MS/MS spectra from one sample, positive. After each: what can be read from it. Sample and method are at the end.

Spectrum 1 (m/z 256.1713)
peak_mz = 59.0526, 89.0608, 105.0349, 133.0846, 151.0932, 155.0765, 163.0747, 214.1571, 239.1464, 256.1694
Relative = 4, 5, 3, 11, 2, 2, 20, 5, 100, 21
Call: Candidate ion formulas, none certain: C14H26NOS+ (39% of fragment height). Precursor loses NH3 to 239.1464. RT = 0.1 min

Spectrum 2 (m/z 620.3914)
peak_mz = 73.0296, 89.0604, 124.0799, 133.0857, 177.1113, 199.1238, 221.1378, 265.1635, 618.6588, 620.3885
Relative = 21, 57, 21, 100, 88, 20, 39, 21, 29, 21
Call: Small ions: 89.0604 C4H9O2+. Commonly read as 89.0604 (polyethylene glycol unit), though other structures fit. RT = 0.3 min

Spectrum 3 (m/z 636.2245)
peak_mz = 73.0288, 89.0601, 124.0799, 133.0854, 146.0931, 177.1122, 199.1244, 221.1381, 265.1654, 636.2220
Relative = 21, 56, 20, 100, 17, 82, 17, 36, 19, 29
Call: Small ions: 89.0601 C4H9O2+, 73.0288 C3H5O2+. Commonly read as 89.0601 (polyethylene glycol unit), though other structures fit. RT = 0.3 min

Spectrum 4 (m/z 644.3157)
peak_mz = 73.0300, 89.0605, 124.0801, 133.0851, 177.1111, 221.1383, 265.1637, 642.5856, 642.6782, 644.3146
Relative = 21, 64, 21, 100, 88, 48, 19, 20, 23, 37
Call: Small ions: 89.0605 C4H9O2+. Commonly read as 89.0605 (polyethylene glycol unit), though other structures fit. RT = 0.3 min

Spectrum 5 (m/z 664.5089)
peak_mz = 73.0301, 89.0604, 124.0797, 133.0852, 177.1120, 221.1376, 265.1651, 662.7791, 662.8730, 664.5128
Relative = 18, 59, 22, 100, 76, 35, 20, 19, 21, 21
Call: Small ions: 89.0604 C4H9O2+. Commonly read as 89.0604 (polyethylene glycol unit), though other structures fit. RT = 0.3 min

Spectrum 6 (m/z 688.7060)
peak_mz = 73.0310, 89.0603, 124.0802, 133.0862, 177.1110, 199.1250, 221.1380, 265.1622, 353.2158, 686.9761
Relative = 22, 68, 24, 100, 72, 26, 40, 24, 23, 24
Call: Small ions: 89.0603 C4H9O2+. Commonly read as 89.0603 (polyethylene glycol unit), though other structures fit. RT = 0.3 min

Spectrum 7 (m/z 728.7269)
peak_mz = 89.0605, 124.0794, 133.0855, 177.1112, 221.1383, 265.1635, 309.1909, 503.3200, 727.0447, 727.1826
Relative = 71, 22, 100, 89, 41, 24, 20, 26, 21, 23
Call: Small ions: 89.0605 C4H9O2+. Commonly read as 89.0605 (polyethylene glycol unit), though other structures fit. RT = 0.3 min

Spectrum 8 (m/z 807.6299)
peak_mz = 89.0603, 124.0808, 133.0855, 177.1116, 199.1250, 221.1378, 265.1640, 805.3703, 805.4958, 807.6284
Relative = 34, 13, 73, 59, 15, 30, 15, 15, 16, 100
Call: Small ions: 89.0603 C4H9O2+. Commonly read as 89.0603 (polyethylene glycol unit), though other structures fit. RT = 0.3 min

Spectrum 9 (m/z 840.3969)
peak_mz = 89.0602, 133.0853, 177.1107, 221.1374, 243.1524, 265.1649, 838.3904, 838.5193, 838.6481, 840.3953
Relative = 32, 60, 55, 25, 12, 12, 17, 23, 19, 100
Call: Small ions: 89.0602 C4H9O2+. Commonly read as 89.0602 (polyethylene glycol unit), though other structures fit. RT = 0.3 min

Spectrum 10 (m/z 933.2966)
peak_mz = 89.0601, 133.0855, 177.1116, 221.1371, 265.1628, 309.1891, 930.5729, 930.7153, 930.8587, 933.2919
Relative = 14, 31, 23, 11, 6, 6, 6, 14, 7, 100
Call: Small ions: 89.0601 C4H9O2+. Commonly read as 89.0601 (polyethylene glycol unit), though other structures fit. RT = 0.3 min

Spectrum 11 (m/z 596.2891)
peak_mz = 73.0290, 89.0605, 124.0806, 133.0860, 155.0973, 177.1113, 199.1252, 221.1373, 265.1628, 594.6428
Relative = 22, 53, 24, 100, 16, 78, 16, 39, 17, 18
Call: Ion formula probably C26H46NO14+. RT = 0.3 min.
Peak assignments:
  73.0290: C3H5O2+
  89.0605: C4H9O2+
  133.0860: C6H13O3+
  177.1113: C8H17O4+
  221.1373: C10H21O5+

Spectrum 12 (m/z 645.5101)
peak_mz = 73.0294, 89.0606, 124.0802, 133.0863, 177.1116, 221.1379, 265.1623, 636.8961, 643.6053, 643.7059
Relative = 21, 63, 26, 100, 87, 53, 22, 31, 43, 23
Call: Small ions: 133.0863 C6H13O3+, 89.0606 C4H9O2+, 73.0294 C3H5O2+. Commonly read as 133.0863 (polyethylene glycol unit), 89.0606 (polyethylene glycol unit), though other structures fit. RT = 0.3 min

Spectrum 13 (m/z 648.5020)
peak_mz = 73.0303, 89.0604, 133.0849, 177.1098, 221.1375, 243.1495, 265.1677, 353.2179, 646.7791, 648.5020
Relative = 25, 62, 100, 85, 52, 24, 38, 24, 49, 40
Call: Small ions: 89.0604 C4H9O2+. Commonly read as 89.0604 (polyethylene glycol unit), though other structures fit. RT = 0.3 min

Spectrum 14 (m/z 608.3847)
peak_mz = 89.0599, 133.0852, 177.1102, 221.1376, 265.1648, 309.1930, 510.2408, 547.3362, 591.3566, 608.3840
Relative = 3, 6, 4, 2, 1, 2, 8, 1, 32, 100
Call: Tentatively HO-PEG13-OH, OCCOCCOCCOCCOCCOCCOCCOCCOCCOCCOCCOCCOCCO (C26H54O14, [M+NH4]+). Likely class: Organooxygen compounds. RT = 0.4 min.
Ranked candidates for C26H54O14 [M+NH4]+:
  HO-PEG13-OH, OCCOCCOCCOCCOCCOCCOCCOCCOCCOCCOCCOCCOCCO: 0.67
  not listed: 0.33
Peak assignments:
  89.0599: C4H9O2+
  133.0852: C6H13O3+
  221.1376: C10H21O5+
  265.1648: C12H25O6+
  547.3362: C24H51O13+
  591.3566: C26H55O14+
  608.3840: precursor

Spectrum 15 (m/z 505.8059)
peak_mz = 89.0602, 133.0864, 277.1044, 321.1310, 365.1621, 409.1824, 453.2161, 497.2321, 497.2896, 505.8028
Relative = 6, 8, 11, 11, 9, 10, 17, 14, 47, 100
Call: Small ions: 133.0864 C6H13O3+, 89.0602 C4H9O2+. Commonly read as 133.0864 (polyethylene glycol unit), though other structures fit. RT = 0.5 min

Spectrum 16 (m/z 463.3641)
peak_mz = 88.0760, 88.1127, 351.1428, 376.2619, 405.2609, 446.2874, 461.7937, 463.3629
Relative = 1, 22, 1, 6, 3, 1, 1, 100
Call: Candidate ion formulas, none certain: C26H47N4O3+ (61% of fragment height). Small ions: 88.1127 C5H14N+. RT = 0.5 min

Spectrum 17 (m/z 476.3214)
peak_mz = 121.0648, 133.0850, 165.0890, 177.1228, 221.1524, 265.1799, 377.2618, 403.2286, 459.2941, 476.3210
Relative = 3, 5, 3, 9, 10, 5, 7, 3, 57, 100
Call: Ion formula probably C24H46NO8+. This ion alone may not settle the call. RT = 0.6 min.
Peak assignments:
  121.0648: C8H9O+
  221.1524: C14H21O2+
  459.2941: C24H43O8+
  476.3210: precursor

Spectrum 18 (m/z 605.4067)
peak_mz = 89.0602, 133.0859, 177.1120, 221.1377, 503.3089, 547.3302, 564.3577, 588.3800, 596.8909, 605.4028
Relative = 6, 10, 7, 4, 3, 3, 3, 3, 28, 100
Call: Precursor loses NH3 to 588.3800. Small ions: 89.0602 C4H9O2+. Commonly read as 89.0602 (polyethylene glycol unit), though other structures fit. RT = 0.6 min

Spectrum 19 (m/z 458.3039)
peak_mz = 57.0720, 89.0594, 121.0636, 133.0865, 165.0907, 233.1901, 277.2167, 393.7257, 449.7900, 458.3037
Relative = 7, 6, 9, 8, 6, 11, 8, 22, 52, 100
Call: Small ions: 133.0865 C6H13O3+, 89.0594 C4H9O2+. Commonly read as 133.0865 (polyethylene glycol unit), though other structures fit. RT = 0.9 min

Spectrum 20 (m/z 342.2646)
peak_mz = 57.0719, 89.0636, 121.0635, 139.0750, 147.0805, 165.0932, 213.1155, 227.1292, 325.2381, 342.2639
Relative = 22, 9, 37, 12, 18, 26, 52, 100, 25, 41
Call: Ion formula probably C19H36NO4+. RT = 1.0 min.
Peak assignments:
  139.0750: C8H11O2+
  147.0805: C10H11O+
  227.1292: C12H19O4+
  325.2381: C19H33O4+
  342.2639: precursor

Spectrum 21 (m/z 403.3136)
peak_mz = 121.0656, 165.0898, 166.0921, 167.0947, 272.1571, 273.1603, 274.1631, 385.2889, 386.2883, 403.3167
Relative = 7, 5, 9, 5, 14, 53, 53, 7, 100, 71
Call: Precursor loses NH3 to 386.2883. Small ions: 121.0656 C8H9O+. RT = 1.3 min

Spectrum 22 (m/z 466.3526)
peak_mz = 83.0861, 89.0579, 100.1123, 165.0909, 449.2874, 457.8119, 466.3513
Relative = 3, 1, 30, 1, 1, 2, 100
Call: Candidate ion formulas, none certain: C27H48NO5+ (73% of fragment height). If right, neutral C27H47NO5, [M+H]+. Under C27H48NO5+: fragment formulas: 100.1123 C6H14N+, 83.0861 C6H11+. RT = 1.5 min

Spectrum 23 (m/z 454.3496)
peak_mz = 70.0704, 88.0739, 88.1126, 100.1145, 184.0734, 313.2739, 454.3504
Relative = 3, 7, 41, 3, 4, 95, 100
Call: Candidate ion formulas, none certain: C26H48NO5+ (75% of fragment height). Small ions: 88.1126 C5H14N+. RT = 1.5 min

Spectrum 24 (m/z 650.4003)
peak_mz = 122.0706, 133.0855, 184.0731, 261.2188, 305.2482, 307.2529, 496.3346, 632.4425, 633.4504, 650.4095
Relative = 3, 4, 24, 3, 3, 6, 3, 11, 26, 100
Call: Small ions: 122.0706 C6H8N3+. RT = 1.6 min

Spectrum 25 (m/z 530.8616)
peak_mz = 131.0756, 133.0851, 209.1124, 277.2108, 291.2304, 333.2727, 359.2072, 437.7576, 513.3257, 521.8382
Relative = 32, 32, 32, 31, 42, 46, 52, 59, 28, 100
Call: Not annotated. RT = 1.6 min

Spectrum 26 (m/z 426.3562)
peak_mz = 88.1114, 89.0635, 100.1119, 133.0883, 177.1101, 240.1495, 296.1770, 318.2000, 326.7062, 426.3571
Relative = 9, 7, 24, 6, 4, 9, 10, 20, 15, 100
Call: Small ions: 100.1119 C6H14N+, 88.1114 C5H14N+. RT = 1.7 min

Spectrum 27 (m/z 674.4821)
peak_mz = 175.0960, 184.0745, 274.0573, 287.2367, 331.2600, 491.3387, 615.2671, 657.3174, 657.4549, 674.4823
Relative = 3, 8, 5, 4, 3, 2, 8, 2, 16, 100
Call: Precursor loses NH3 to 657.4549. RT = 1.8 min

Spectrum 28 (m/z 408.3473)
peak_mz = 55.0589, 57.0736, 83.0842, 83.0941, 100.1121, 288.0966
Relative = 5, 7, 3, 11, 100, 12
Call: Candidate ion formulas, none certain: C25H46NO3+ (42% of fragment height). Small ions: 100.1121 C6H14N+. RT = 1.8 min

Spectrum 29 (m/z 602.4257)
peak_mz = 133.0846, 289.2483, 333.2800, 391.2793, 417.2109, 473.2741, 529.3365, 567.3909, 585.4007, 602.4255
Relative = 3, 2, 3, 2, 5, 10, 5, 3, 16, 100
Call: Precursor loses NH3 to 585.4007, H2O + NH3 to 567.3909. RT = 2.0 min

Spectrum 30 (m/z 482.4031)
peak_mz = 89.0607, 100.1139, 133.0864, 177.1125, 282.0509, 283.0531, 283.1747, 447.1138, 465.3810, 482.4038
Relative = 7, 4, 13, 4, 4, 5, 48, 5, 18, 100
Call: Small ions: 133.0864 C6H13O3+, 89.0607 C4H9O2+. Commonly read as 133.0864 (polyethylene glycol unit), 89.0607 (polyethylene glycol unit), though other structures fit. RT = 2.1 min

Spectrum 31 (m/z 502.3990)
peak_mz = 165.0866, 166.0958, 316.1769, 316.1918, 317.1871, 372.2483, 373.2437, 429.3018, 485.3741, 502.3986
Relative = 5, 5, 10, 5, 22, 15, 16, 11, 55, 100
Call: Candidate ion formulas, none certain: C30H52N3O3+ (47% of fragment height). Under C30H52N3O3+: assigned ions: 485.3741 C30H49N2O3+, 317.1871 C18H25N2O3+, 316.1918 C19H26NO3+. Precursor loses NH3 to 485.3741. RT = 2.2 min

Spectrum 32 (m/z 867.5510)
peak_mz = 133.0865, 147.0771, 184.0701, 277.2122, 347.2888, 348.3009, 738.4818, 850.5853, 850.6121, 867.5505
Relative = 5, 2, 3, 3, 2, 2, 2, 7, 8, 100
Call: Small ions: 133.0865 C6H13O3+. Commonly read as 133.0865 (polyethylene glycol unit), though other structures fit. RT = 2.3 min

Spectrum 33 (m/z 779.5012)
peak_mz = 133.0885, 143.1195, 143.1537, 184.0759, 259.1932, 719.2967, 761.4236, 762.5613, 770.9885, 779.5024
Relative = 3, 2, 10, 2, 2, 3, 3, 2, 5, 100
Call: Small ions: 143.1537 C8H19N2+. RT = 2.5 min

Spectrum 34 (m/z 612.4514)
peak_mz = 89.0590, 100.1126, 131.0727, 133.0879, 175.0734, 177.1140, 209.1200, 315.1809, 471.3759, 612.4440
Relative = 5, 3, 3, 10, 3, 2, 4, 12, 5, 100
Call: Small ions: 100.1126 C6H14N+, 89.0590 C4H9O2+. Commonly read as 89.0590 (polyethylene glycol unit), though other structures fit. RT = 2.6 min

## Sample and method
Study design: Rats selectively bred for low (LCR) or high (HCR) running capacity were sampled at rest or after 10 minutes of exercise. Mitochondria isolated from gastrocnemius muscle were profiled by lipidomics-style LC-MS. The design compares exercise versus rest and the two lines.
Run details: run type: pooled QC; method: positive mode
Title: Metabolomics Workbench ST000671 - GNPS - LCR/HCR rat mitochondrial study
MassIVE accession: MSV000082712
